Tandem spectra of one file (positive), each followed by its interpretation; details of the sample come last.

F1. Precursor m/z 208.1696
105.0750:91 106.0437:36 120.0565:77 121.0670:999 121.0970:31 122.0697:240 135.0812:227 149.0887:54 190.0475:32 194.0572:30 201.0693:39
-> Composition C13H22NO+; not identified further. This scan alone may not settle the call. Much of the strong signal is not assigned to this ion. Observed at 3.4 min.

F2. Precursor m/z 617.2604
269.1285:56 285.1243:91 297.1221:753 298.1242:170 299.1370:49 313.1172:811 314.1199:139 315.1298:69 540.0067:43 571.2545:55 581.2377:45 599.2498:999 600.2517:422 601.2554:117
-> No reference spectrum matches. Tentative formulas, best first: C33H37N4O8+, score 0.09. Observed at 4.0 min.

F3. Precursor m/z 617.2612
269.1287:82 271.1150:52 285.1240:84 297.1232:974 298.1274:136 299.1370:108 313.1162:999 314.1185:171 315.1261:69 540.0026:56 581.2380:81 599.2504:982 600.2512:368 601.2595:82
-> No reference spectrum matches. Tentative formulas, best first: C36H38N2NaO6+, score 0.28. Observed at 4.0 min.

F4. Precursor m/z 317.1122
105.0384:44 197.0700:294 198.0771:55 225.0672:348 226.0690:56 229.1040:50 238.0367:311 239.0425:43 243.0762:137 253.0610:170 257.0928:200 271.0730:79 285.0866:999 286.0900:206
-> Assigned ions: 285.0866 C15H13N2O4+, 257.0928 C14H13N2O3+, 253.0610 C14H9N2O3+, 225.0672 C13H9N2O2+. Likely formula C16H16N2O5 ([M+H]+, ion C16H17N2O5+). Observed at 4.2 min.

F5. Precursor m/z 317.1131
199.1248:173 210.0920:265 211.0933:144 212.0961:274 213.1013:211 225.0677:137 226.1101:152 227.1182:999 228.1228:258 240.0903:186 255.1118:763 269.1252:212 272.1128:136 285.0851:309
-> Fragment formulas: 227.1182 C14H15N2O+, 225.0677 C13H9N2O2+, 210.0920 C14H12NO+, 199.1248 C13H15N2+. Tentative composition C16H17N2O5+. Observed at 4.2 min.
Structure candidates for C16H16N2O5 [M+H]+, most likely first: 4-methyl-6-morpholin-4-ylquinoline-2,3-dicarboxylic acid, Cc1c(C(=O)O)c(C(=O)O)nc2ccc(N3CCOCC3)cc12 0.40 | something else 0.60

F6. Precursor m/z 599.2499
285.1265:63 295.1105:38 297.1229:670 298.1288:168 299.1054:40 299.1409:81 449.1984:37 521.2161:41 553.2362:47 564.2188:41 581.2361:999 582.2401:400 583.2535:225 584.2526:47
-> Likely formula C33H34N4O7 ([M+H]+, ion C33H35N4O7+). Observed at 4.4 min.

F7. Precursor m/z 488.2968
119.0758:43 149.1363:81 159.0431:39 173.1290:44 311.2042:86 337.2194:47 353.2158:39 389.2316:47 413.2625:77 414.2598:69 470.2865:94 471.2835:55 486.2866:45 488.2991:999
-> Composition C26H43NNaO6+; not identified further. This scan alone may not settle the call. Observed at 4.6 min.

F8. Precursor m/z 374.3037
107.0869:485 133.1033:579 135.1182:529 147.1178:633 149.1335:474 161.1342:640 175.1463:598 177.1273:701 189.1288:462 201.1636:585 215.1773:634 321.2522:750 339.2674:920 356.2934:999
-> Tentative composition C24H40NO2+. This ion alone may not settle the call. Observed at 5.1 min.

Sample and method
Source given for the study: animalia
Acquired on: maXis
Preparation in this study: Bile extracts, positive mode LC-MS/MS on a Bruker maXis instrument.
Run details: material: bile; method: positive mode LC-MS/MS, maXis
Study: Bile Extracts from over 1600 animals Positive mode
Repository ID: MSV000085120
